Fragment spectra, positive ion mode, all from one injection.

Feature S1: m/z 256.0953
72.044 8 C3H6NO+
78.994 16
82.945 11
93.012 3
109.005 9 C2H6O3P+
112.076 6 C6H10NO+
127.016 100 C2H8O4P+
128.020 4
152.963 3
220.956 9
Interpretation: Best ion formula, uncertain: C8H19NO6P+. Likely class: Organic phosphoric acids and derivatives. Confidence 0.80. Observed at 133 s.

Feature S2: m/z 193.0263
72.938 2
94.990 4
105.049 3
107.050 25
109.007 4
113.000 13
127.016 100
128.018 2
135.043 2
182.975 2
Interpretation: Tentative formulas, best first: C6H10O5P+ (score 0.17, explains 41%). Observed at 168 s.

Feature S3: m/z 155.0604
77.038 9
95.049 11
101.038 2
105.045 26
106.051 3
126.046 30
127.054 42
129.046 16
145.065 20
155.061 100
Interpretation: Reads as calcium adduct ion (CaC4H11N4+). Confidence 0.57. Observed at 179 s.

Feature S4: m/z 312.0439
149.977 2
159.117 1
203.069 3
236.010 16 C8H8NNaO4P+ loss of C3H8S
254.028 2
269.948 2
269.997 42 C8H10NNaO4PS+ loss of C3H6
270.048 1
270.996 3
312.045 100 C11H16NNaO4PS+ (precursor)
Interpretation: [M+Na]+ of C11H16NO4PS, probably Isocarbophos, COP(N)(=S)Oc1ccccc1C(=O)OC(C)C. Likely class: Benzene and substituted derivatives. Confidence 0.81. Observed at 192 s.
Ranked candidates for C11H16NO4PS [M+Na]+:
  Isocarbophos, COP(N)(=S)Oc1ccccc1C(=O)OC(C)C: 81%
  propan-2-yl 2-[amino(methylsulfanyl)phosphoryl]oxybenzoate, CSP(N)(=O)Oc1ccccc1C(=O)OC(C)C: 4%
  not listed: 15%

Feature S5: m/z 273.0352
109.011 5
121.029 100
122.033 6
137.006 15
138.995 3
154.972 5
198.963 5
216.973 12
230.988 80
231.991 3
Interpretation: Losses from the precursor: C3H6 to 230.988, C4H8 to 216.973. Tentative formulas, best first: C11H14O4PS+ (score 0.38, explains 87%). Observed at 195 s.

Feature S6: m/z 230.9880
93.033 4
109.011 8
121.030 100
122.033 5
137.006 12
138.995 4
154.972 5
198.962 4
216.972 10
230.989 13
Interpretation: Tentative formulas, best first: C9H8ClO3S+ (score 0.28, explains 92%). Observed at 202 s.

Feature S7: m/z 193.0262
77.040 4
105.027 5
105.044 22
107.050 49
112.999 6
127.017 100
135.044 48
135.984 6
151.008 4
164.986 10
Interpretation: Small ions: 105.044 C6H5N2+. Observed at 213 s.

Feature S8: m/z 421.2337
121.029 2 C7H5O2+
146.981 11
200.995 2
203.046 3 C6H13NaO4P+
221.055 10 C6H15NaO5P+
318.985 6
321.146 38 C12H27NaO6P+
322.148 3
336.992 2
421.235 100 C18H39NaO7P+ (precursor)
Interpretation: [M+Na]+ of C18H39O7P; a weak lead is Tri(butoxyethyl)phosphate, CCCCOCCOP(=O)(OCCOCCCC)OCCOCCCC or something close to it. Likely class: Organic phosphoric acids and derivatives. Confidence 0.57. Observed at 246 s.

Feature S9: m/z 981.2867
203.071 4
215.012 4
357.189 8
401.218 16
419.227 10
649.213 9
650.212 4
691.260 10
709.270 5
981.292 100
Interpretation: No annotation. Observed at 250 s.

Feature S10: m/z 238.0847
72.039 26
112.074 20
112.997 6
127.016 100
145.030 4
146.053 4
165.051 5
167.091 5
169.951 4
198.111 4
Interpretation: Tentative formulas, best first: C8H17NO5P+ (score 0.08, explains 39%). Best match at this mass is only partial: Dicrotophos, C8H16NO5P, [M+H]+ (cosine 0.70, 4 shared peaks). Observed at 351 s.

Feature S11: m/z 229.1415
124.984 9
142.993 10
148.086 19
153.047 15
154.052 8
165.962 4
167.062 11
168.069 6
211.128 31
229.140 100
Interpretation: Not annotated. Observed at 382 s.

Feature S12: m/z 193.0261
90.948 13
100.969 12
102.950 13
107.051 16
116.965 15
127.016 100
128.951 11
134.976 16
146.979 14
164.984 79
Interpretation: Reads as inorganic or metal-containing ion. Confidence 0.65. Observed at 495 s.

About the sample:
Acquired on: maXis
Material: pesticide standard mix 1
Method: LC-MS/MS, qTOF maXis II HD
Run type: standard
Title: Pesticide standards on the qTOF Maxis II HD in positive and negative ionisation mode. Collected for the EU project 3D-Plant2Cells
Tags: Standards, Pesticides
